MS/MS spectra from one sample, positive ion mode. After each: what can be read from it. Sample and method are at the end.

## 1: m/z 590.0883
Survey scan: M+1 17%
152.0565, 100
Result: Likely GDP-L-fucose, CC1OC(OP(=O)(O)OP(=O)(O)OCC2OC(n3cnc4c(=O)[nH]c(N)nc43)C(O)C2O)C(O)C(O)C1O or a close isomer (C16H25N5O15P2, [M+H]+). Likely class: Purine nucleotides. Confidence 0.72. Observed at 11.2 min. Collision energy 30.
Peak assignments: 152.0565 C5H6N5O+
Possible structures for C16H25N5O15P2 [M+H]+ (probability): GDP-L-fucose, CC1OC(OP(=O)(O)OP(=O)(O)OCC2OC(n3cnc4c(=O)[nH]c(N)nc43)C(O)C2O)C(O)C(O)C1O (0.72); CC(OP(=O)(OCC1OC(n2cnc3c(=O)[nH]c(N)nc32)C(O)C1O)OP(=O)(O)O)C(O)C(O)C(O)C=O (0.04); none of these (0.24)

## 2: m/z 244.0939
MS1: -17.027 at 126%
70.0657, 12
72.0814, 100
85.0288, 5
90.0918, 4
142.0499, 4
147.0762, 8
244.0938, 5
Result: Ion C7H19NO6P+, likely [M+H]+ of C7H18NO6P; structure open. Likely class: Organic phosphoric acids and derivatives. This scan alone may not settle the call. Confidence 0.84. Observed at 11.2 min. Collision energy 30.
Peak assignments: 244.0938 precursor; 90.0918 C4H12NO+; 85.0288 C4H5O2+; 72.0814 C4H10N+; 70.0657 C4H8N+
Possible structures for C7H18NO6P [M+H]+ (probability): CN(C)CCOP(=O)(O)OCC(O)CO (0.42); none of these (0.58)

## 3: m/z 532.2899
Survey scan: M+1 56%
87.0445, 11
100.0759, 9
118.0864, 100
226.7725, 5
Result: Low-mass fragments fit 118.0864 C5H12NO2+, 100.0759 C5H10NO+, 87.0445 C4H7O2+. Candidate ion formulas, none certain: C29H42NO8+ 0.67. Observed at 11.2 min. Collision energy 30.

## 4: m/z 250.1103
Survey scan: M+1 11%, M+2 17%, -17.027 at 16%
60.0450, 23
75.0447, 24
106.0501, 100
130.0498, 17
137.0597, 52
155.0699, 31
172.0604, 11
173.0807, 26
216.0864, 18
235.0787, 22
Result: Best ion formula, uncertain: C10H18NO6+. What was isolated is the M+2 isotope of that ion. Confidence 0.62. Observed at 11.2 min. Collision energy 30.

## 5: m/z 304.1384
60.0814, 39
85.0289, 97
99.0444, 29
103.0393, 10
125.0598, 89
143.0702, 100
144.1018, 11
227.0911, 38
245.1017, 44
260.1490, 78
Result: Tentatively the lipid CAR 6:2;O3 (C13H21NO7, [M+H]+). Confidence 0.65. The spectrum may be mixed. Observed at 11.2 min. Collision energy 30.
Peak assignments: 260.1490 C12H22NO5+ (CO2 lost); 245.1017 C11H17O6+ (C2H5NO lost); 227.0911 C11H15O5+ (C2H7NO2 lost); 144.1018 C7H14NO2+; 143.0702 C7H11O3+; 125.0598 C7H9O2+; 103.0393 C4H7O3+; 99.0444 C5H7O2+; 85.0289 C4H5O2+; 60.0814 C3H10N+

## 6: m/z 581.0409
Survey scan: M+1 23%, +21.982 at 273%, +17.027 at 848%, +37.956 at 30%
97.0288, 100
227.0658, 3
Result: Likely Uridine 5'-diphosphoglucuronic acid, O=C(O)C1OC(OP(=O)(O)OP(=O)(O)OCC2OC(n3ccc(=O)[nH]c3=O)C(O)C2O)C(O)C(O)C1O or a close isomer (C15H22N2O18P2, [M+H]+). Likely class: Pyrimidine nucleotides. Confidence 0.77. Observed at 11.2 min. Collision energy 30.
Peak assignments: 97.0288 C5H5O2+
Possible structures for C15H22N2O18P2 [M+H]+ (probability): Uridine 5'-diphosphoglucuronic acid, O=C(O)C1OC(OP(=O)(O)OP(=O)(O)OCC2OC(n3ccc(=O)[nH]c3=O)C(O)C2O)C(O)C(O)C1O (0.77); O=C(O)C1OC(OC2C(COP(=O)(O)OP(=O)(O)O)OC(n3ccc(=O)[nH]c3=O)C2O)C(O)C(O)C1O (0.03); none of these (0.20)

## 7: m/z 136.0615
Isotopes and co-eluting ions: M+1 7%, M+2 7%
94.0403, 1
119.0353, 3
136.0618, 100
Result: The ion is C5H6N5+. Possibly formed in the source. Confidence 1.00. Observed at 11.2 min. Collision energy 30.
Peak assignments: 136.0618 precursor; 119.0353 C5H3N4+ (NH3 lost); 94.0403 C4H4N3+ (CH2N2 lost)

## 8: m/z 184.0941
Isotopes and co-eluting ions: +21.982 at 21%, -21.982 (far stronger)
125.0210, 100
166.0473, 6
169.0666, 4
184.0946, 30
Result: Tentatively Carnitine, C[N+](C)(C)CC(O)CC(=O)O (C7H15NO3, [M+Na]+). Confidence 0.50. Observed at 11.2 min. Collision energy 30.
Peak assignments: 184.0946 precursor; 125.0210 C4H6NaO3+ (C3H9N lost)
Possible structures for C7H16NO3 [M+Na]+ (probability): Carnitine, C[N+](C)(C)CC(O)CC(=O)O (0.50); none of these (0.50)

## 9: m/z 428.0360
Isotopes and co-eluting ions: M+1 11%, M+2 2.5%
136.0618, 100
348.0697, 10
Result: Tentatively Adenosine 5'-diphosphate, Nc1ncnc2c1ncn2C1OC(COP(=O)(O)OP(=O)(O)O)C(O)C1O (C10H15N5O10P2, [M+H]+). Likely class: Purine nucleotides. Confidence 0.69. Observed at 11.3 min. Collision energy 30.
Peak assignments: 348.0697 C10H15N5O7P+ (HPO3 lost); 136.0618 C5H6N5+
Possible structures for C10H15N5O10P2 [M+H]+ (probability): Adenosine 5'-diphosphate, Nc1ncnc2c1ncn2C1OC(COP(=O)(O)OP(=O)(O)O)C(O)C1O (0.69); Adenosine 3',5'-diphosphate, Nc1ncnc2c1ncn2C1OC(COP(=O)(O)O)C(OP(=O)(O)O)C1O (0.05); none of these (0.26)

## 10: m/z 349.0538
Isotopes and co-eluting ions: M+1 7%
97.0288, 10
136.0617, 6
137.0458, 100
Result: Tentatively Inosine-5'-monophosphate, O=c1nc[nH]c2c1ncn2C1OC(COP(=O)(O)O)C(O)C1O (C10H13N4O8P, [M+H]+). Likely class: Purine nucleotides. Confidence 0.68. Observed at 11.3 min. Collision energy 30.
Peak assignments: 137.0458 C5H5N4O+; 97.0288 C5H5O2+
Possible structures for C10H13N4O8P [M+H]+ (probability): Inosine-5'-monophosphate, O=c1nc[nH]c2c1ncn2C1OC(COP(=O)(O)O)C(O)C1O (0.68); none of these (0.32)

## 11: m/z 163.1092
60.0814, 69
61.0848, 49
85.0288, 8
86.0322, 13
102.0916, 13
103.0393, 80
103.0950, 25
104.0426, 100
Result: Low-mass fragments fit 103.0393 C4H7O3+, 102.0916 C5H12NO+. The spectrum may be mixed. Observed at 11.3 min. Collision energy 30.

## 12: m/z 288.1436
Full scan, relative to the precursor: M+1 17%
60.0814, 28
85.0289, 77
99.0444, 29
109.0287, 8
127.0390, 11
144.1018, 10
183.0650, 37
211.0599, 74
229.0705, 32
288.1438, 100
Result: Tentatively the lipid CAR 6:2;O2 (C13H21NO6, [M+H]+). Confidence 0.67. Observed at 11.3 min. Collision energy 30.
Peak assignments: 288.1438 precursor; 229.0705 C10H13O6+ (C3H9N lost); 211.0599 C10H11O5+ (C3H11NO lost); 183.0650 C9H11O4+; 144.1018 C7H14NO2+; 127.0390 C6H7O3+; 109.0287 C6H5O2+; 99.0444 C5H7O2+; 85.0289 C4H5O2+; 60.0814 C3H10N+

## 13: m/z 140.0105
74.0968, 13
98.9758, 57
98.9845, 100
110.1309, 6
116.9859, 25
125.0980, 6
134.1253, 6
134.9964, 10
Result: Likely inorganic or metal-containing ion. Confidence 0.80. Observed at 11.3 min. Collision energy 30.

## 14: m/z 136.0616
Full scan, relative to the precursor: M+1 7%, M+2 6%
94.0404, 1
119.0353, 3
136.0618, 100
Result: The ion is C5H6N5+. Possibly formed in the source. Confidence 1.00. Observed at 11.3 min. Collision energy 30.
Peak assignments: 136.0618 precursor; 119.0353 C5H3N4+ (NH3 lost); 94.0404 C4H4N3+ (CH2N2 lost)

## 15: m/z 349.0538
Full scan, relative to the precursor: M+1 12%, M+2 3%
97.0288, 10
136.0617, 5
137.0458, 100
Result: Tentatively Inosine-5'-monophosphate, O=c1nc[nH]c2c1ncn2C1OC(COP(=O)(O)O)C(O)C1O (C10H13N4O8P, [M+H]+). Likely class: Purine nucleotides. Confidence 0.68. Observed at 11.3 min. Collision energy 30.
Peak assignments: 137.0458 C5H5N4O+; 97.0288 C5H5O2+
Possible structures for C10H13N4O8P [M+H]+ (probability): Inosine-5'-monophosphate, O=c1nc[nH]c2c1ncn2C1OC(COP(=O)(O)O)C(O)C1O (0.68); none of these (0.32)

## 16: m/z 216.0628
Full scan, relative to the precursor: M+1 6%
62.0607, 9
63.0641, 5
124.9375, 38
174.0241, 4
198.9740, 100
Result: The ion is C5H15NO6P+. Much of the strong signal is not assigned to this ion. Observed at 11.3 min. Collision energy 30.

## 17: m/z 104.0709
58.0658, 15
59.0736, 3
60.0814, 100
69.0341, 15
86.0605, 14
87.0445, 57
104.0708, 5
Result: Tentatively gamma-Aminobutyric acid, NCCCC(=O)O (C4H9NO2, [M+H]+). Confidence 0.58. The spectrum may be mixed. Observed at 11.3 min. Collision energy 30.
Peak assignments: 104.0708 precursor; 87.0445 C4H7O2+ (NH3 lost); 86.0605 C4H8NO+ (H2O lost); 69.0341 C4H5O+ (H2O + NH3 lost); 60.0814 C3H10N+ (CO2 lost); 58.0658 C3H8N+ (CH2O2 lost)
Possible structures for C4H9NO2 [M+H]+ (probability): gamma-Aminobutyric acid, NCCCC(=O)O (0.58); 3-Aminobutanoic acid, CC(N)CC(=O)O (0.04); none of these (0.38)

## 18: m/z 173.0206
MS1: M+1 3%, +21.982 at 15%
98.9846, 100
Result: Tentatively Glycerol 3-phosphate, O=P(O)(O)OCC(O)CO (C3H9O6P, [M+H]+). Confidence 0.52. Observed at 11.3 min. Collision energy 30.
Peak assignments: 98.9846 H4O4P+ (C3H6O2 lost)
Possible structures for C3H9O6P [M+H]+ (probability): Glycerol 3-phosphate, O=P(O)(O)OCC(O)CO (0.52); Glycerol 2-phosphate, O=P(O)(O)OC(CO)CO (0.13); none of these (0.35)

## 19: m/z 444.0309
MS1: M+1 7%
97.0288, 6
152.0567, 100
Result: [M+H]+ of C10H15N5O11P2, probably Guanosine diphosphate, Nc1nc(=O)c2ncn(C3OC(COP(=O)(O)OP(=O)(O)O)C(O)C3O)c2[nH]1. Likely class: Purine nucleotides. Confidence 0.74. Observed at 11.3 min. Collision energy 30.
Peak assignments: 152.0567 C5H6N5O+ protonated guanine; 97.0288 C5H5O2+
Possible structures for C10H15N5O11P2 [M+H]+ (probability): Guanosine diphosphate, Nc1nc(=O)c2ncn(C3OC(COP(=O)(O)OP(=O)(O)O)C(O)C3O)c2[nH]1 (0.74); none of these (0.26)

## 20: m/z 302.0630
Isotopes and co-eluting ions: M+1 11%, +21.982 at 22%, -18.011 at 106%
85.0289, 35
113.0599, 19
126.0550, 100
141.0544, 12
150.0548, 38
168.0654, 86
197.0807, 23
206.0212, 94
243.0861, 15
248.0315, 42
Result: Tentatively N-Acetyl-D-Glucosamine 6-Phosphate, CC(=O)NC1C(O)OC(COP(=O)(O)O)C(O)C1O (C8H16NO9P, [M+H]+). Confidence 0.59. Observed at 11.3 min. Collision energy 30.
Peak assignments: 248.0315 C8H11NO6P+ (3 H2O lost); 206.0212 C6H9NO5P+ (C2H8O4 lost); 150.0548 C8H8NO2+; 141.0544 C7H9O3+; 126.0550 C6H8NO2+; 113.0599 C6H9O2+; 85.0289 C4H5O2+
Possible structures for C8H16NO9P [M+H]+ (probability): N-Acetyl-D-Glucosamine 6-Phosphate, CC(=O)NC1C(O)OC(COP(=O)(O)O)C(O)C1O (0.59); CC(=O)NC(C=O)C(O)C(O)C(O)COP(=O)(O)O (0.10); CC(=O)C1(O)OC(COP(=O)(O)O)C(O)C(O)C1N (0.04); none of these (0.27)

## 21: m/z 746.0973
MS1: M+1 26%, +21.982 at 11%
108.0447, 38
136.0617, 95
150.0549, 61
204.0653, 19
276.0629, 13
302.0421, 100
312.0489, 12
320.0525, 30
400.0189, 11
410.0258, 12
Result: Low-mass fragments fit 136.0617 C5H6N5+, 108.0447 C6H6NO+. Possible markers: 136.0617 (protonated adenine). Observed at 11.3 min. Collision energy 30.

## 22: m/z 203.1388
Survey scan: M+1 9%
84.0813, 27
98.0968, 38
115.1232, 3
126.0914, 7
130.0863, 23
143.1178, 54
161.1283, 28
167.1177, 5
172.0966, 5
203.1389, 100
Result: [M+H]+ of C9H18N2O3, probably N2-acetyl,N6-methyllysine, CNCCCCC(NC(C)=O)C(=O)O. Likely class: Carboxylic acids and derivatives. Confidence 0.75. Observed at 11.3 min. Collision energy 30.
Peak assignments: 203.1389 precursor; 172.0966 C8H14NO3+ (CH5N lost); 167.1177 C9H15N2O+ (2 H2O lost); 161.1283 C7H17N2O2+ (C2H2O lost); 143.1178 C7H15N2O+ (C2H4O2 lost); 130.0863 C6H12NO2+ (C3H7NO lost); 126.0914 C7H12NO+ (C2H7NO2 lost); 115.1232 C6H15N2+ (C3H4O3 lost); 98.0968 C6H12N+; 84.0813 C5H10N+
Possible structures for C9H18N2O3 [M+H]+ (probability): N2-acetyl,N6-methyllysine, CNCCCCC(NC(C)=O)C(=O)O (0.75); none of these (0.25)

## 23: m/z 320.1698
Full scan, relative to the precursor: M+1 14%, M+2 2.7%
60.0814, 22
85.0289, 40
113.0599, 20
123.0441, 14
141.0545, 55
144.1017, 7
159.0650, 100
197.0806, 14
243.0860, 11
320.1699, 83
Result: Ion C14H26NO7+, likely [M+H]+ of C14H25NO7; structure open. Likely class: Fatty Acyls. Confidence 0.97. Observed at 11.4 min. Collision energy 30.
Peak assignments: 320.1699 precursor; 243.0860 C11H15O6+ (C3H11NO lost); 159.0650 C7H11O4+; 144.1017 C7H14NO2+; 141.0545 C7H9O3+; 123.0441 C7H7O2+; 113.0599 C6H9O2+; 85.0289 C4H5O2+; 60.0814 C3H10N+

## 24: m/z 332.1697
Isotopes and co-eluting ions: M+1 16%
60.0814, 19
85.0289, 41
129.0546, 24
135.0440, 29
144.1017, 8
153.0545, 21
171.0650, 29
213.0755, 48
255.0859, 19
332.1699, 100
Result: Likely the lipid CAR 8:2;O3 (C15H25NO7, [M+H]+). Confidence 0.75. Observed at 11.4 min. Collision energy 30.
Peak assignments: 332.1699 precursor; 255.0859 C12H15O6+ (C3H11NO lost); 213.0755 C10H13O5+; 171.0650 C8H11O4+; 153.0545 C8H9O3+; 144.1017 C7H14NO2+; 135.0440 C8H7O2+; 129.0546 C6H9O3+; 85.0289 C4H5O2+; 60.0814 C3H10N+

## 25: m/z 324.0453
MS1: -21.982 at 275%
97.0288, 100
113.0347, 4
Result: Tentatively N-Acetyl-D-Glucosamine 6-Phosphate, CC(=O)NC1C(O)OC(COP(=O)(O)O)C(O)C1O (C8H16NO9P, [M+Na]+). Another ion of the same compound would help confirm this. Confidence 0.55. Observed at 11.4 min. Collision energy 30.
Peak assignments: 97.0288 C5H5O2+

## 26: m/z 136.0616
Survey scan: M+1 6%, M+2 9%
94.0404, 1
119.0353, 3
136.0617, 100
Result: The ion is C5H6N5+. Possibly formed in the source. Confidence 1.00. Observed at 11.4 min. Collision energy 30.
Peak assignments: 136.0617 precursor; 119.0353 C5H3N4+ (NH3 lost); 94.0404 C4H4N3+ (CH2N2 lost)

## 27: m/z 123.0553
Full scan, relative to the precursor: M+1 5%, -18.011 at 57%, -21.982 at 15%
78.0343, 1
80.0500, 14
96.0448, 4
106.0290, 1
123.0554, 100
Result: Tentatively Nicotinamide, NC(=O)c1cccnc1 (C6H6N2O, [M+H]+). Likely class: Pyridines and derivatives. Confidence 0.65. Observed at 11.4 min. Collision energy 30.
Peak assignments: 123.0554 precursor; 106.0290 C6H4NO+ (NH3 lost); 96.0448 C5H6NO+ (HCN lost); 80.0500 C5H6N+ (HNCO lost); 78.0343 C5H4N+ (CH3NO lost)
Possible structures for C6H6N2O [M+H]+ (probability): Nicotinamide, NC(=O)c1cccnc1 (0.65); none of these (0.35)

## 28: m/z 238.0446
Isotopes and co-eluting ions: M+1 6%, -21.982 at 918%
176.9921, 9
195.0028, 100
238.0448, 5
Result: Likely glycerol-3-phosphoethanolamine, NCCOP(=O)(O)OCC(O)CO or a close isomer (C5H14NO6P, [M+Na]+). Confidence 0.72. Observed at 11.4 min. Collision energy 30.
Peak assignments: 238.0448 precursor; 195.0028 C3H9NaO6P+ (C2H5N lost); 176.9921 C3H7NaO5P+ (C2H7NO lost)
Possible structures for C5H14NO6P [M+Na]+ (probability): glycerol-3-phosphoethanolamine, NCCOP(=O)(O)OCC(O)CO (0.23); none of these (0.77)

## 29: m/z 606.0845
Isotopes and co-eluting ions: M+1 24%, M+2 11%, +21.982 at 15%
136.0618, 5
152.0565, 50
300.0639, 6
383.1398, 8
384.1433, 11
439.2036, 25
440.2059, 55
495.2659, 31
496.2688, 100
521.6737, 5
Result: The ion is C16H26N5O16P2+. Much of the strong signal is not assigned to this ion. Observed at 11.4 min. Collision energy 30.

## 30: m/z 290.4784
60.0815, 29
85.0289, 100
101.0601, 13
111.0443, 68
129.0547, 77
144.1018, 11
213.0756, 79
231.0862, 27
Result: Low-mass fragments fit 85.0289 C4H5O2+. Possible markers: 85.0289 (the acylcarnitine marker). The spectrum may be mixed. Observed at 11.4 min. Collision energy 30.

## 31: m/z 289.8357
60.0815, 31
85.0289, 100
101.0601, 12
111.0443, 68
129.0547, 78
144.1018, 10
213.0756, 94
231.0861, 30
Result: Low-mass fragments fit 85.0289 C4H5O2+. Possible markers: 85.0289 (the acylcarnitine marker). The spectrum may be mixed. Observed at 11.4 min. Collision energy 30.

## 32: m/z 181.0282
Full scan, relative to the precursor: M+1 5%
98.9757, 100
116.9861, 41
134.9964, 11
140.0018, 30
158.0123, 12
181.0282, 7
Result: Probably not a sample metabolite as such: calcium adduct ion, CaC6H9N2O2+. Confidence 0.89. Observed at 11.4 min. Collision energy 30.

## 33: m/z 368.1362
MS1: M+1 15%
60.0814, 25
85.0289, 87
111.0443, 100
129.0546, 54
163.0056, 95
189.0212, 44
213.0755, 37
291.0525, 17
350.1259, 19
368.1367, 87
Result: Neutral losses: H2O to 350.1259. Low-mass fragments fit 129.0546 C6H9O3+, 111.0443 C6H7O2+, 85.0289 C4H5O2+. Possible markers: 85.0289 (the acylcarnitine marker). Candidate ion formulas, none certain: C16H23N3O5P+ 0.45; C14H26NO8S+ 0.26. Observed at 11.4 min. Collision energy 30.

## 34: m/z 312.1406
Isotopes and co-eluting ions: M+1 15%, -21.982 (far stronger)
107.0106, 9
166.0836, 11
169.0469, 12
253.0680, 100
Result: Likely the lipid CAR 6:1;O2 (C13H23NO6, [M+Na]+). Another ion of the same compound would help confirm this. Confidence 0.71. Observed at 11.4 min. Collision energy 30.
Peak assignments: 253.0680 C10H14NaO6+ (C3H9N lost); 169.0469 C6H10NaO4+; 166.0836 C7H13NNaO2+; 107.0106 C4H4NaO2+

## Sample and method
Organism: Mus musculus
Mass spectrometer: Thermo Q Exactive HF-X Orbitrap
Run details: method: HILIC positive mode; material: Liver; treatment: fasting 18 h; extract: acetonitrile/methanol/water 4/4/2; genotype: hepatic Pptc7 knockout; chromatography: HILIC; Merck ZIC-HILIC (2.1x100 mm, 3.5 μm)
Title: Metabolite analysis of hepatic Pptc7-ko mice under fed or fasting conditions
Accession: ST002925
